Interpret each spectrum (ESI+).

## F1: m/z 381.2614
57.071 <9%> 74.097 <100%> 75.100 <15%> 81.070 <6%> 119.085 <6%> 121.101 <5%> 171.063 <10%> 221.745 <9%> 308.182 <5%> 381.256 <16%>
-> Small ions: 81.070 C6H9+, 74.097 C4H12N+. tR 9.1 min.

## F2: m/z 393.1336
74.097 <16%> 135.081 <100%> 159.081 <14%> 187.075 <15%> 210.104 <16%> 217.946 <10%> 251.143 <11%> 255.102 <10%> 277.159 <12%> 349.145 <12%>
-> Losses from the precursor: CO2 to 349.145. Small ions: 159.081 C11H11O+, 135.081 C9H11O+, 74.097 C4H12N+. tR 9.5 min.

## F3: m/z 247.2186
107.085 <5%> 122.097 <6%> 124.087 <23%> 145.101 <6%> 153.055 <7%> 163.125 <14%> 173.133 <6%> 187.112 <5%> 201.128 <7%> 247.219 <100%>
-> Small ions: 173.133 C13H17+, 122.097 C8H12N+, 107.085 C8H11+. tR 9.1 min.

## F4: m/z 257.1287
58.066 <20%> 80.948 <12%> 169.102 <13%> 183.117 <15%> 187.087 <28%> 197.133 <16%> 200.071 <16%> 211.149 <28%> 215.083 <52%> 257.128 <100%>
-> Losses from the precursor: C3H6 to 215.083. Small ions: 169.102 C13H13+, 58.066 C3H8N+. tR 8.2 min.

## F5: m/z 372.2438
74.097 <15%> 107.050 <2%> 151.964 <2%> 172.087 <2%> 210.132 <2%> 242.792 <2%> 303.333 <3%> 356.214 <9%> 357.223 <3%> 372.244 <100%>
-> Small ions: 107.050 C7H7O+, 74.097 C4H12N+. Tentative formulas, best first: C25H30N3+ (score 0.21, explains 30%). tR 8.2 min.

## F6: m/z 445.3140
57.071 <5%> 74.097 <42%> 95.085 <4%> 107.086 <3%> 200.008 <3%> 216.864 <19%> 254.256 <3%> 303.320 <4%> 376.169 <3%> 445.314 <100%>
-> Composition C22H46NaO7+; not identified further. Another ion of the same compound would help confirm this. tR 9.9 min.

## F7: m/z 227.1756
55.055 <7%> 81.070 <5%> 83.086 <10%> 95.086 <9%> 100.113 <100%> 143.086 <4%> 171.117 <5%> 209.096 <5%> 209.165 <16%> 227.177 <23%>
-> [M+H]+ of C12H22N2O2; best candidate, uncertain: 1,8-diazacyclotetradecane-2,7-dione, O=C1CCCCC(=O)NCCCCCCN1. (p = 0.58). tR 9.6 min.
Peaks: m/z 55.055 C4H7+ (C8H16N2O2 lost); m/z 81.070 C6H9+ (C6H14N2O2 lost); m/z 83.086 C6H11+ (C6H12N2O2 lost); m/z 95.086 C7H11+ (C5H12N2O2 lost); m/z 100.113 C6H14N+ (C6H9NO2 lost); m/z 209.165 C12H21N2O+ (H2O lost); m/z 227.177 C12H23N2O2+ precursor
Possible structures for C12H22N2O2 [M+H]+ (probability): 1,8-diazacyclotetradecane-2,7-dione, O=C1CCCCC(=O)NCCCCCCN1 (58%); not listed (42%)

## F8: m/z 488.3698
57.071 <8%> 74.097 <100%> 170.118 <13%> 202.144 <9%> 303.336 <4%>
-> Small ions: 170.118 C9H16NO2+, 74.097 C4H12N+. Tentative formulas, best first: C25H50N3O6+ (score 0.21, explains 49%). tR 8.1 min.

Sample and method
Source given for the study: environmental samples
Acquired on: Q Exactive HF
Preparation in this study: Seawater DOM solid-phase extracted on PPL cartridges; LC-MS/MS in positive mode on a Q Exactive HF.
Sample: setting: incubation experiment E3; method: LC-MS/MS positive mode, Q Exactive HF; extract: PPL solid-phase extraction; material: seawater dissolved organic matter
Title: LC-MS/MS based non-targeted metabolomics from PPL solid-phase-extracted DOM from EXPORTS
